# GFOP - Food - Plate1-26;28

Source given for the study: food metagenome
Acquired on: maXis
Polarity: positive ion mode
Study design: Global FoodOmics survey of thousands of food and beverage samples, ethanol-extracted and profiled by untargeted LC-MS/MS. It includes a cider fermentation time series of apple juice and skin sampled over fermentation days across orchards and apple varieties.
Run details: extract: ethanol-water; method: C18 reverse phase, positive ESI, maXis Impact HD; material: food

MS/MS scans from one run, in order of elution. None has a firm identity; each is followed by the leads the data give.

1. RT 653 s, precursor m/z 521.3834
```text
85.1004,5% [C6H13+]
99.0784,5%
239.2442,3%
243.1588,28% [C13H23O4+]
244.1619,3%
262.2581,4%
265.1434,7% [C15H21O4+]
270.3145,9%
383.3176,21%
384.3152,4%
411.3466,24% [C25H47O4+]
412.3437,4%
413.3572,4%
433.3324,10% [C27H45O4+]
439.3816,3%
521.3821,100% [precursor]
```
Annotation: C29H54NaO6+; most likely C29H54O6 as [M+Na]+. No structure assigned. Class: Glycerolipids. A better scan would help confirm this.

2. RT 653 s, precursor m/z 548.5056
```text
81.0704,8% [C6H9+]
95.0851,7% [C7H11+]
123.1164,7% [C9H15+]
131.0843,9% [C10H11+]
145.1014,12% [C11H13+]
159.1166,9% [C12H15+]
243.2108,11% [C18H27+]
256.2639,27% [C16H34NO+]
257.2263,28% [C19H29+]
260.2376,100% [C18H30N+]
261.2409,20%
270.2808,18%
274.2533,61% [C19H32N+]
275.2546,14%
278.2486,20% [C18H32NO+]
292.2639,15% [C19H34NO+]
530.4963,12%
531.4968,8%
```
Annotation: C35H66NO3+; most likely C35H65NO3 as [M+H]+. No structure assigned.

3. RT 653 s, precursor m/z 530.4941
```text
95.0846,13% [C7H11+]
109.1007,14% [C8H13+]
131.0848,13% [C10H11+]
145.1021,12%
159.1203,13%
231.2113,13% [C17H27+]
243.2109,11% [C18H27+]
256.2641,50% [C16H34NO+]
257.2245,26% [C19H29+]
258.2284,10%
260.2379,100% [C18H30N+]
261.2423,17%
270.2812,21%
274.2542,65%
275.2499,17%
278.2460,32% [C18H32NO+]
292.2625,23% [C19H34NO+]
530.4922,9% [precursor]
```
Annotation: Tentatively the lipid Cer 35:3;O2 (C35H65NO3, [M+H-H2O]+).

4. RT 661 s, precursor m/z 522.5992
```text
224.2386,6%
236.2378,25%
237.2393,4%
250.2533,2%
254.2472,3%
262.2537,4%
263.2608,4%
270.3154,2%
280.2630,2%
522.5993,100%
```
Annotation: Best ion formula, uncertain: C36H76N+.

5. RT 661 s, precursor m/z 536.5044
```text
250.2538,8% [C17H32N+]
256.2643,4% [C16H34NO+]
262.2533,100% [C18H32N+]
263.2568,22%
280.2650,23%
281.2681,5%
518.4982,4%
```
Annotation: Tentatively the lipid Cer 34:2;O2 (C34H65NO3, [M+H]+). This ion alone may not settle the call.

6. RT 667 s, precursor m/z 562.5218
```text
95.0855,38% [C7H11+]
109.1010,18% [C8H13+]
131.0869,16%
133.1014,16% [C10H13+]
145.1012,47% [C11H13+]
147.1182,16%
148.1119,22% [C10H14N+]
159.1167,20% [C12H15+]
193.1961,36%
231.2120,20%
245.2269,18% [C18H29+]
256.2643,71% [C16H34NO+]
260.2372,16% [C18H30N+]
271.2417,72% [C20H31+]
274.2523,21% [C19H32N+]
288.2689,100% [C20H34N+]
289.2647,25%
306.2797,38% [C20H36NO+]
```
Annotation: C36H68NO3+; most likely C36H67NO3 as [M+H]+. No structure assigned.

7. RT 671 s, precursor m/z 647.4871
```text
265.1799,7% [C16H25O3+]
293.2114,15% [C18H29O3+]
294.2105,3%
295.2238,5% [C16H32NaO3+]
321.2403,5%
355.2856,13%
356.2873,3%
381.2992,4% [C23H41O4+]
391.2553,3%
419.2787,6%
421.2964,7% [C25H41O5+]
559.4366,12% [C35H59O5+]
560.4443,4% [C35H60O5+•]
561.4501,5%
644.1101,4%
644.4404,4%
645.4707,6%
647.4855,100% [precursor]
```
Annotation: Best ion formula, uncertain: C37H68NaO7+.

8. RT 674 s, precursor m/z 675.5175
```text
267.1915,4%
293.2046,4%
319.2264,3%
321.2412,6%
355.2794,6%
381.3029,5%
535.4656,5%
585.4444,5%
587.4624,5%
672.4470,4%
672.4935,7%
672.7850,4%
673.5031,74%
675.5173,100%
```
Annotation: Best ion formula, uncertain: C39H72NaO7+. This ion alone may not settle the call.

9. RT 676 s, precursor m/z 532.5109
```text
250.2520,10% [C17H32N+]
262.2537,100% [C18H32N+]
263.2597,22%
276.2749,5%
277.2772,4%
280.2634,22% [C18H34NO+]
281.2707,4%
515.5013,4%
```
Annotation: Tentatively the lipid Cer 35:2;O2 (C35H67NO3, [M+H-H2O]+).

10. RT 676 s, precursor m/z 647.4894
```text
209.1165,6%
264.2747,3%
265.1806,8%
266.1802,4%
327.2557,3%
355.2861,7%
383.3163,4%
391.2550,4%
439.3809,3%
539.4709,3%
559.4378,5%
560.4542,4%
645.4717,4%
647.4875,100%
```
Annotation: Best ion formula, uncertain: C37H68NaO7+. A better scan would help confirm this.

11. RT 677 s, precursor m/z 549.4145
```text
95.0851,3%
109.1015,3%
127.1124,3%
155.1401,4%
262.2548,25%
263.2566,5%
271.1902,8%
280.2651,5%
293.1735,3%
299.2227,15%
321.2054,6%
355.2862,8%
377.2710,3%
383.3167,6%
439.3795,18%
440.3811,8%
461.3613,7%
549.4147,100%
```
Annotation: Composition C31H58NaO6+; not identified further. A better scan would help confirm this.

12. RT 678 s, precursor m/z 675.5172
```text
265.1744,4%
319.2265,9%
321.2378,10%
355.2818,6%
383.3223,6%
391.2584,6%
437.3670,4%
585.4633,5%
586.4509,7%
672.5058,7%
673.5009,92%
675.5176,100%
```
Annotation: Best ion formula, uncertain: C39H72NaO7+.

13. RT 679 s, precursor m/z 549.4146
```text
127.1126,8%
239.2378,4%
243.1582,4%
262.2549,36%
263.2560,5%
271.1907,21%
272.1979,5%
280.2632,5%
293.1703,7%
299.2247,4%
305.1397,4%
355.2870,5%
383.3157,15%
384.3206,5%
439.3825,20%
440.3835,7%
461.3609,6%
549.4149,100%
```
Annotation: Composition C31H58NaO6+; not identified further. A better scan would help confirm this.

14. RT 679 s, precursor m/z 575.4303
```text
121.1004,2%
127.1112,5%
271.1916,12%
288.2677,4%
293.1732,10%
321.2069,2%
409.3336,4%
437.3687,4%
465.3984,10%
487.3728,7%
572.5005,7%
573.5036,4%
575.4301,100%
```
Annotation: Composition C33H60NaO6+; not identified further. A better scan would help confirm this.

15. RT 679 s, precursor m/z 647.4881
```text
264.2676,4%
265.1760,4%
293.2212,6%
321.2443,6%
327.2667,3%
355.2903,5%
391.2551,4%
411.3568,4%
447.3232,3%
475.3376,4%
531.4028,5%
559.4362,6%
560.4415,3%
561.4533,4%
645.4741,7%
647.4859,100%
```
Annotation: Best ion formula, uncertain: C37H68NaO7+. A better scan would help confirm this.

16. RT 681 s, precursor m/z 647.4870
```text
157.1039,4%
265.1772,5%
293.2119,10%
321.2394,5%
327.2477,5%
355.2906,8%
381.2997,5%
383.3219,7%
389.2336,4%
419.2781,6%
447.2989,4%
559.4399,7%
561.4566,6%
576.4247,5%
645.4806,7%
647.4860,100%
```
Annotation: Composition C37H68NaO7+; not identified further. A better scan would help confirm this.

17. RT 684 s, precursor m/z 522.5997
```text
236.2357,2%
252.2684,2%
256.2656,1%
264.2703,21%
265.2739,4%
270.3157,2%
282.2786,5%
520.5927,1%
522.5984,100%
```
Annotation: Composition C36H76N+; not identified further. A better scan would help confirm this.

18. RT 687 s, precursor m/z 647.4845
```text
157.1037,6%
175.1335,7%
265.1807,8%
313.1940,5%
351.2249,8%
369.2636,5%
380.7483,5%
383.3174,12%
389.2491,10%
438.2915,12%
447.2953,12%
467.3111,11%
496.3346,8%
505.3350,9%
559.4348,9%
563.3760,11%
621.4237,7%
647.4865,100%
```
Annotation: Best ion formula, uncertain: C37H68NaO7+. A better scan would help confirm this.

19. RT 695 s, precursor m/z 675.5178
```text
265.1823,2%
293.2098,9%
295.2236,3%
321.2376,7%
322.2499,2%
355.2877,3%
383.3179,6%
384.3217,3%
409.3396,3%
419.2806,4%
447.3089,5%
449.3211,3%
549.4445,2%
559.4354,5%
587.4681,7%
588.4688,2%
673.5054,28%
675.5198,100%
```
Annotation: Best ion formula, uncertain: C39H72NaO7+. A better scan would help confirm this.

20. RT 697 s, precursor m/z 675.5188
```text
123.1164,2% [C9H15+]
265.1801,2% [C16H25O3+]
293.2109,10% [C18H29O3+]
295.2260,2% [C18H31O3+]
321.2409,9%
355.2831,6%
356.2865,3%
377.2678,2% [C23H37O4+]
383.3194,6%
419.2791,5%
447.3092,5% [C25H44NaO5+]
449.3314,2%
559.4344,4% [C33H60NaO5+]
561.4522,2% [C35H61O5+]
587.4693,8%
588.4668,4%
673.5032,13%
675.5181,100% [precursor]
```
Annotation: Composition C39H72NaO7+; not identified further. Class: Glycerolipids.

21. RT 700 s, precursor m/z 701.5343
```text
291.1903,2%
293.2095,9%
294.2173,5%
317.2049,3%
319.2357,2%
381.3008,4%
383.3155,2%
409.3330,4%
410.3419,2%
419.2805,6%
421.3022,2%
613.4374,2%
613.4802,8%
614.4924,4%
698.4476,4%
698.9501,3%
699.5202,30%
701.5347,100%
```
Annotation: Best ion formula, uncertain: C41H74NaO7+. A better scan would help confirm this.

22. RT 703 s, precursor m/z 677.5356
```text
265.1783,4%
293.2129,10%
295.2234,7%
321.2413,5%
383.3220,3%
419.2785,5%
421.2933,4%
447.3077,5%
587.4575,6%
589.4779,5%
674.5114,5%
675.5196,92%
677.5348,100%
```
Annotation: Best ion formula, uncertain: C39H74NaO7+. A better scan would help confirm this.

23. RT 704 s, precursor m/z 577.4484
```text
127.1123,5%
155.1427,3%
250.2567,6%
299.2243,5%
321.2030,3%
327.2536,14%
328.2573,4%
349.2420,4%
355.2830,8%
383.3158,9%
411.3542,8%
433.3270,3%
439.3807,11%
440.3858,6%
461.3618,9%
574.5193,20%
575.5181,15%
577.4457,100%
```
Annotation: Best ion formula, uncertain: C33H62NaO6+. This ion alone may not settle the call.

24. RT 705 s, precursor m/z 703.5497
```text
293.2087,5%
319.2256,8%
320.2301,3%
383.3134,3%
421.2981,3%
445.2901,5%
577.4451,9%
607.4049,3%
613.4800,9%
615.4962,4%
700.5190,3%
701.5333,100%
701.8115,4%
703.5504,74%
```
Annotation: Best ion formula, uncertain: C43H75O7+. This ion alone may not settle the call.

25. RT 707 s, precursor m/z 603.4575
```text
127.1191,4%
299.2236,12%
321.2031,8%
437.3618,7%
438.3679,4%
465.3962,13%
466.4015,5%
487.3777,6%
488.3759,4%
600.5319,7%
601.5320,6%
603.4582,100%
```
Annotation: Best ion formula, uncertain: C35H64NaO6+. A better scan would help confirm this.
